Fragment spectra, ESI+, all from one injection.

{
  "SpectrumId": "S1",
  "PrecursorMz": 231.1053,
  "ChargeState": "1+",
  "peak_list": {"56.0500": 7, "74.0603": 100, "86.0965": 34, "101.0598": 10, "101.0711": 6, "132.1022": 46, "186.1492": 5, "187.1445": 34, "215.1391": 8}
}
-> By mass alone: 101.0711 C4H9N2O+, 101.0598 C5H9O2+, 74.0603 C3H8NO+. Elutes at 0.6 min.

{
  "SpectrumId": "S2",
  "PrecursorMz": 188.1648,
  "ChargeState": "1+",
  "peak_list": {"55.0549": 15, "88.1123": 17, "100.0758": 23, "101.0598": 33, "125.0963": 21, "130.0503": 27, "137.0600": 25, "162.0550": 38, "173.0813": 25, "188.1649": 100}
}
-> C10H22NO2+; most likely C10H21NO2 as [M+H]+. No structure assigned. Elutes at 1.5 min.

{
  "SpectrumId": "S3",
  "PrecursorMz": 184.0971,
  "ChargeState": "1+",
  "peak_list": {"93.0699": [41, "C7H9+"], "95.0856": [48, "C7H11+"], "97.0649": [41, "C6H9O+"], "99.0441": [100, "C5H7O2+"], "113.9638": 40, "123.0806": [59, "C8H11O+"], "125.0600": [99, "C7H9O2+"], "137.0964": 57, "138.0917": [43, "C8H12NO+"], "165.0911": 71}
}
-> C9H14NO3+; most likely C9H13NO3 as [M+H]+. No structure assigned. (p = 0.84). Elutes at 1.7 min.

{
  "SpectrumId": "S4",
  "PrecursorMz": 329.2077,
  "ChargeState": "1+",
  "peak_list": {"70.0654": [61, "C4H8N+"], "72.0810": [19, "C4H10N+"], "84.0809": [10, "C5H10N+"], "86.0965": [27, "C5H12N+"], "101.0599": [19, "C5H9O2+"], "107.0492": [12, "C7H7O+"], "116.0708": [48, "C5H10NO2+"], "170.1177": [98, "C9H16NO2+"], "185.1653": [19, "C10H21N2O+"], "329.2073": [100, "C16H29N2O5+ (precursor)"]}
}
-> C16H29N2O5+; most likely C16H28N2O5 as [M+H]+. No structure assigned. Class: Carboxylic acids and derivatives. (p = 0.87). Elutes at 2.2 min.

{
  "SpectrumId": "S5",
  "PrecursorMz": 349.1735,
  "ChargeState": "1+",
  "peak_list": {"84.0808": [11, "C5H10N+"], "110.0714": 15, "116.0707": [25, "C5H10NO2+"], "156.0768": 11, "166.1227": [14, "C10H16NO+"], "190.0977": 13, "207.1130": [11, "C11H15N2O2+"], "231.1128": [31, "C13H15N2O2+"], "249.1232": [10, "C13H17N2O3+"], "349.1753": [100, "C16H26N2NaO5+ (precursor)"]}
}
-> Tentative composition C16H26N2NaO5+. Another ion of the same compound would help confirm this. (p = 0.85). Elutes at 2.3 min.

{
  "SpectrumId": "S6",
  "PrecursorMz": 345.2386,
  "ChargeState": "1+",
  "peak_list": {"85.0285": [12, "C4H5O2+"], "86.0965": [39, "C5H12N+"], "101.0598": [14, "C5H9O2+"], "107.0492": [64, "C7H7O+"], "149.0962": [22, "C10H13O+"], "168.1384": [33, "C10H18NO+"], "186.1492": [100, "C10H20NO2+"], "187.1444": [28, "C9H19N2O2+"], "187.1526": 12, "345.2384": [29, "C17H33N2O5+ (precursor)"]}
}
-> C17H33N2O5+; most likely C17H32N2O5 as [M+H]+. No structure assigned. (p = 0.90). Elutes at 2.5 min.

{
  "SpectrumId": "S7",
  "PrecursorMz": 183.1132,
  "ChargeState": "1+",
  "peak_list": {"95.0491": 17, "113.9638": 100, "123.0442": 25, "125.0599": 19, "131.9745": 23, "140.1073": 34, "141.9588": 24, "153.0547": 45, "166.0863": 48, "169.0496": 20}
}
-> Tentative composition C9H15N2O2+. The call may need more than this one scan. Much of the strong signal is not assigned to this ion. Elutes at 2.6 min.

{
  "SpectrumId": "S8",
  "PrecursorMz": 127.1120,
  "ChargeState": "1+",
  "peak_list": {"55.0547": [18, "C4H7+"], "67.0546": [28, "C5H7+"], "69.0702": [43, "C5H9+"], "71.0495": [19, "C4H7O+"], "81.0700": [23, "C6H9+"], "82.0652": 60, "84.0446": 19, "84.9598": 51, "100.0244": 21, "109.1013": [100, "C8H13+"]}
}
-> C8H15O+; most likely C8H14O as [M+H]+. No structure assigned. (p = 0.80). Elutes at 2.9 min.
Structure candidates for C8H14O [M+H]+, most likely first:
- sulcatone, CC(=O)CCC=C(C)C 5%
- 5-Octen-2-one, CCC=CCCC(C)=O 5%
- 5-Methyl-5-hepten-2-one, CC=C(C)CCC(C)=O 5%
- none of these 85%

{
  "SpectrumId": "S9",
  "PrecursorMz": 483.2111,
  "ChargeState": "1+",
  "peak_list": {"89.0598": 24, "100.0758": [37, "C5H10NO+"], "180.1022": [36, "C10H14NO2+"], "207.0919": [39, "C14H11N2+"], "208.0958": [43, "C9H12N4O2+•"], "426.1921": 28, "440.1941": 30, "455.2054": 83, "456.2083": 34, "483.2115": [100, "C25H28N6NaO3+ (precursor)"]}
}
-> Tentative composition C25H28N6NaO3+. Another ion of the same compound would help confirm this. (p = 0.82). Elutes at 3.1 min.

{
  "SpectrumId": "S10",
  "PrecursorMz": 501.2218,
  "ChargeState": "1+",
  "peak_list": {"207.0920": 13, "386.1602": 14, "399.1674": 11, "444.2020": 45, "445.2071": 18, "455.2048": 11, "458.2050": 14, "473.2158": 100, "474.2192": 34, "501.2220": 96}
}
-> C25H30N6NaO4+; most likely C25H30N6O4 as [M+Na]+. No structure assigned. Elutes at 3.1 min.

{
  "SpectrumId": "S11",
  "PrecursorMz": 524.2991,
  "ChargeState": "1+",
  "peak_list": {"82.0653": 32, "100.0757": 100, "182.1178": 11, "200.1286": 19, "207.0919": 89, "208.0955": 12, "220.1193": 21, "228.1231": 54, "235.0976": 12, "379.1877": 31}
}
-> By mass alone: 100.0757 C5H10NO+, 82.0653 C5H8N+. Elutes at 3.1 min.

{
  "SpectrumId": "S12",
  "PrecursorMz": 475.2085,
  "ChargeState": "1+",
  "peak_list": {"180.0811": [4, "C13H10N+"], "180.1022": [11, "C10H14NO2+"], "190.0655": [4, "C14H8N+"], "193.0653": [4, "C14H9O+"], "207.0920": [100, "C14H11N2+"], "208.0955": 15, "225.1023": [15, "C14H13N2O+"], "235.0979": [5, "C14H11N4+"]}
}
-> Tentative composition C25H27N6O4+. (p = 0.66). Elutes at 3.1 min.

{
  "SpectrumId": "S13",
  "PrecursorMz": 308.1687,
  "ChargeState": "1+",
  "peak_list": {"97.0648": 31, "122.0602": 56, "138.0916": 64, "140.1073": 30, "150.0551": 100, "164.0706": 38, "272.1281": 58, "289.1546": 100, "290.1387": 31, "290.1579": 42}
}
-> Tentative composition C16H23N2O4+. What was isolated is the M+1 isotope of that ion. (p = 0.67). Elutes at 3.2 min.

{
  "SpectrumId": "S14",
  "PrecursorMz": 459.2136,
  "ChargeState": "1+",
  "peak_list": {"193.0651": [4, "C14H9O+"], "207.0919": [100, "C14H11N2+"], "207.1127": [6, "C11H15N2O2+"], "208.0954": 15, "225.1022": [15, "C14H13N2O+"], "225.1231": [5, "C11H17N2O3+"], "431.2076": 7}
}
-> Tentatively CCCCc1nc(C)c(CC(=O)O)c(=O)n1Cc1ccc(-c2ccccc2-c2nn[nH]n2)cc1 (C25H26N6O3, [M+H]+). Class: Benzene and substituted derivatives. (p = 0.54). Elutes at 3.4 min.
Structure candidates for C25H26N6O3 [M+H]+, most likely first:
- CCCCc1nc(C)c(CC(=O)O)c(=O)n1Cc1ccc(-c2ccccc2-c2nn[nH]n2)cc1 54%
- CC(O)CCC1=NC2(CCC(=O)C2)C(=O)N1Cc1ccc(-c2ccccc2-c2nn[nH]n2)cc1 (in silico) 3%
- none of these 43%

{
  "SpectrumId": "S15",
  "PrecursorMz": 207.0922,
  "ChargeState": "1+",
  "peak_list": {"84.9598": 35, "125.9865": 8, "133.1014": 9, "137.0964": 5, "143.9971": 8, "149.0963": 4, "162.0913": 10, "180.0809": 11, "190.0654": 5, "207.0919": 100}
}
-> Tentative composition C14H11N2+. May be an in-source fragment. Elutes at 3.4 min.

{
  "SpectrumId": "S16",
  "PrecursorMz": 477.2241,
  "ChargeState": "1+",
  "peak_list": {"84.0808": [100, "C5H10N+"], "85.0842": 5, "198.1128": [87, "C10H16NO3+"], "199.1162": 9, "207.0918": [21, "C14H11N2+"], "226.1073": [44, "C11H16NO4+"], "227.1108": 5, "235.0977": 79, "236.1014": 11, "252.1242": 8}
}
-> Tentative composition C25H29N6O4+. (p = 0.83). Elutes at 3.5 min.

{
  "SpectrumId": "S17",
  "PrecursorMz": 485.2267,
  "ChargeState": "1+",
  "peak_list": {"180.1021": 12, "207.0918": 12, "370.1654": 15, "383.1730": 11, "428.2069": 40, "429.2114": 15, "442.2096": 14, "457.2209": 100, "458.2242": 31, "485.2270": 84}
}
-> Tentative composition C25H30N6NaO3+. Elutes at 3.5 min.

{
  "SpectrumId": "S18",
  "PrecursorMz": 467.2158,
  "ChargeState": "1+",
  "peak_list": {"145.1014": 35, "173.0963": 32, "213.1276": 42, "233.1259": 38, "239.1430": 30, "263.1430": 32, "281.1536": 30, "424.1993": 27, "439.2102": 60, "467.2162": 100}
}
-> By mass alone: 145.1014 C11H13+. Tentative formulas, best first: C24H32N2NaO6+, score 0.12. Elutes at 3.5 min.

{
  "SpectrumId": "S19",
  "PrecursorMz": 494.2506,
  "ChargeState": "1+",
  "peak_list": {"84.0809": [100, "C5H10N+"], "198.1128": [63, "C10H16NO3+"], "199.1163": 7, "207.0920": [19, "C14H11N2+"], "226.1073": [35, "C11H16NO4+"], "227.1106": 5, "235.0977": 53, "236.1014": 8, "252.1243": [9, "C14H14N5+"], "338.1232": 6}
}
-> Tentative composition C25H32N7O4+. Another ion of the same compound would help confirm this. (p = 0.75). Elutes at 3.5 min.

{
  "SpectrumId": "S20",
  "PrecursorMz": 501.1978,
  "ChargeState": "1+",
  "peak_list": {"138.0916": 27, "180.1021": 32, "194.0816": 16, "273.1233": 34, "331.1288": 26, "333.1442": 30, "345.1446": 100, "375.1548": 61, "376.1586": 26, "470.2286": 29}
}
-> By mass alone: 138.0916 C8H12NO+. Tentative formulas, best first: C24H29N4O8+, score 0.18. Elutes at 3.5 min.

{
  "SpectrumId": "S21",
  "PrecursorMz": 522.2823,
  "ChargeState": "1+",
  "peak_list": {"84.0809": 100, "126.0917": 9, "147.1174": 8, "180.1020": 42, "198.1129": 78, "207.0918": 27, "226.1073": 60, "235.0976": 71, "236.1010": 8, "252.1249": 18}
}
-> By mass alone: 147.1174 C11H15+, 126.0917 C7H12NO+, 84.0809 C5H10N+. Possible markers: 84.0809 (lysine or pipecolate immonium). Elutes at 3.5 min.

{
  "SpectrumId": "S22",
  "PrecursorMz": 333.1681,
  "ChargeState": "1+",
  "peak_list": {"107.0493": [9, "C7H7O+"], "143.0858": [21, "C11H11+"], "171.0807": [12, "C12H11O+"], "181.1014": [11, "C14H13+"], "183.1171": [18, "C14H15+"], "209.1327": [35, "C16H17+"], "210.1127": 100, "237.1272": [25, "C17H17O+"], "255.1377": [16, "C17H19O2+"], "261.1274": [14, "C19H17O+"]}
}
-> Tentative composition C19H25O5+. (p = 0.63). Elutes at 3.5 min.

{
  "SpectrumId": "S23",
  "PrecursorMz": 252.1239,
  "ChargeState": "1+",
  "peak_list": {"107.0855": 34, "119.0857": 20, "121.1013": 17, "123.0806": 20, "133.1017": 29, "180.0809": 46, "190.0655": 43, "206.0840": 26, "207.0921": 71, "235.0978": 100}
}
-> Precursor loses NH3 to 235.0978, C5H7NO3 to 123.0806. By mass alone: 133.1017 C10H13+, 123.0806 C8H11O+, 121.1013 C9H13+, 119.0857 C9H11+, 107.0855 C8H11+. Elutes at 3.6 min.

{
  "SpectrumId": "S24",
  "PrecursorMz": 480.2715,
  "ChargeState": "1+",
  "peak_list": {"82.0652": [10, "C5H8N+"], "100.0757": [34, "C5H10NO+"], "166.1227": [14, "C10H16NO+"], "184.1335": [20, "C10H18NO2+"], "212.1283": [100, "C11H18NO3+"], "213.1317": 12, "235.0977": [20, "C14H11N4+"], "252.1242": [5, "C14H14N5+"]}
}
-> Tentative composition C25H34N7O3+. Another ion of the same compound would help confirm this. (p = 0.90). Elutes at 3.6 min.

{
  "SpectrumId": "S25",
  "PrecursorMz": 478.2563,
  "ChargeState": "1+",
  "peak_list": {"84.0809": [100, "C5H10N+"], "99.0441": [10, "C5H7O2+"], "100.0757": [6, "C5H10NO+"], "182.1179": [43, "C10H16NO2+"], "207.0919": [14, "C14H11N2+"], "210.1127": [31, "C11H16NO3+"], "212.1283": [8, "C11H18NO3+"], "235.0978": [42, "C14H11N4+"], "236.1013": 6, "252.1242": [9, "C14H14N5+"]}
}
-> Tentative composition C25H32N7O3+. (p = 0.81). Elutes at 3.6 min.

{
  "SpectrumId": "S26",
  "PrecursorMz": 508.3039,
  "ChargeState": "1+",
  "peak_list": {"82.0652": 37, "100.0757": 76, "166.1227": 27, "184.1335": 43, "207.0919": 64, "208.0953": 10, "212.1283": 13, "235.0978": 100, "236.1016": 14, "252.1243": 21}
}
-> By mass alone: 166.1227 C10H16NO+, 100.0757 C5H10NO+, 82.0652 C5H8N+. Elutes at 3.6 min.

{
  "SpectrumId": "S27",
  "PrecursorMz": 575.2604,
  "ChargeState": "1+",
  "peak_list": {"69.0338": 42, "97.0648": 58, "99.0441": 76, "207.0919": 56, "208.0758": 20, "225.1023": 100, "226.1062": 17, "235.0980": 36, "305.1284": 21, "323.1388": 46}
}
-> By mass alone: 99.0441 C5H7O2+, 97.0648 C6H9O+, 69.0338 C4H5O+. Elutes at 3.6 min.

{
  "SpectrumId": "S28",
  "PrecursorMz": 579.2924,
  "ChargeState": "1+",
  "peak_list": {"82.0652": [14, "C5H8N+"], "84.0808": [100, "C5H10N+"], "100.0757": [50, "C5H10NO+"], "166.1228": [23, "C10H16NO+"], "180.1020": [12, "C10H14NO2+"], "184.1335": [56, "C10H18NO2+"], "207.0919": [35, "C14H11N2+"], "212.1283": [79, "C11H18NO3+"], "235.0977": 58, "363.1925": 17}
}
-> Tentative composition C30H39N6O6+. Another ion of the same compound would help confirm this. (p = 0.77). Elutes at 3.6 min.

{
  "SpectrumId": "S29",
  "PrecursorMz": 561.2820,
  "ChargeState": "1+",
  "peak_list": {"69.0338": [36, "C4H5O+"], "99.0441": [58, "C5H7O2+"], "207.0919": [43, "C14H11N2+"], "208.0759": [20, "C14H10NO+"], "225.1022": [100, "C14H13N2O+"], "235.0977": 47, "279.1127": [21, "C17H15N2O2+"], "305.1284": [21, "C19H17N2O2+"], "323.1389": [92, "C19H19N2O3+"], "324.1423": 21}
}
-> C30H37N6O5+; most likely C30H36N6O5 as [M+H]+. No structure assigned. (p = 0.80). Elutes at 3.7 min.

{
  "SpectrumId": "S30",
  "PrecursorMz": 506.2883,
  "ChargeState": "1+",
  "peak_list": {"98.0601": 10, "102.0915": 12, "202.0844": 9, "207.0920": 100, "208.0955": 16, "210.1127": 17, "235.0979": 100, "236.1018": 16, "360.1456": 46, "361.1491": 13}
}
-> By mass alone: 102.0915 C5H12NO+, 98.0601 C5H8NO+. Elutes at 3.7 min.

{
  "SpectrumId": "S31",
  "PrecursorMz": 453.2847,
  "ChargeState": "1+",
  "peak_list": {"157.1012": [43, "C12H13+"], "180.1022": 51, "189.1276": [50, "C13H17O+"], "197.1330": [43, "C15H17+"], "199.1484": [38, "C15H19+"], "211.0944": 93, "213.1641": [39, "C16H21+"], "223.1484": [46, "C17H19+"], "231.1745": [100, "C16H23O+"], "267.1205": 72}
}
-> Tentative composition C25H41O7+. (p = 0.88). Elutes at 4.0 min.
Structure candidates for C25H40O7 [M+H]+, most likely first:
- CCC(C)(C)C(=O)OC1CC(CO)C=C2C=CC(C)C(CCC(O)CC(O)CC(=O)O)C21 21%
- CCC(C)(C)C(=O)OC1CC(C)C(O)C2=CC(O)C(C)C(CCC3CC(O)CC(=O)O3)C21 15%
- CC1C=C2C=CC(C)C(CCC(O)CC(O)CC(=O)O)C2C(OC(=O)C(C)(C)C(C)O)C1 9%
- none of these 55%

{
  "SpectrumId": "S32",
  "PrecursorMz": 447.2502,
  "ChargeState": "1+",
  "peak_list": {"84.0809": [100, "C5H10N+"], "85.0842": 5, "168.1384": [49, "C10H18NO+"], "169.1417": 6, "196.1336": [26, "C11H18NO2+"], "207.0919": [15, "C14H11N2+"], "235.0978": [49, "C14H11N4+"], "236.1016": 7}
}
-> [M+H]+ of C25H30N6O2, probably CCCCC(=O)NC1(C(=O)NCc2ccc(-c3ccccc3-c3nn[nH]n3)cc2)CCCC1. Class: Benzene and substituted derivatives. (p = 0.76). Elutes at 4.1 min.
Structure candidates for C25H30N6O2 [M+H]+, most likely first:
- CCCCC(=O)NC1(C(=O)NCc2ccc(-c3ccccc3-c3nn[nH]n3)cc2)CCCC1 76%
- none of these 24%

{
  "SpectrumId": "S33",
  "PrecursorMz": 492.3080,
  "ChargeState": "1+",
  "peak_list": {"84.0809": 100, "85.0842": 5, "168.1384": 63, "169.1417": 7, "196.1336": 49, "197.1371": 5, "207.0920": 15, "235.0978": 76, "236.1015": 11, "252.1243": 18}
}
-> By mass alone: 168.1384 C10H18NO+, 84.0809 C5H10N+. Possible markers: 84.0809 (lysine or pipecolate immonium). Elutes at 4.1 min.

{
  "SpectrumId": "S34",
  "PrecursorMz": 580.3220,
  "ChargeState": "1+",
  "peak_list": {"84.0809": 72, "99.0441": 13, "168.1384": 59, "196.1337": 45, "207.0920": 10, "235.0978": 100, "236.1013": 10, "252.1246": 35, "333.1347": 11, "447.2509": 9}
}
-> By mass alone: 168.1384 C10H18NO+, 99.0441 C5H7O2+, 84.0809 C5H10N+. Possible markers: 84.0809 (lysine or pipecolate immonium). Elutes at 4.1 min.
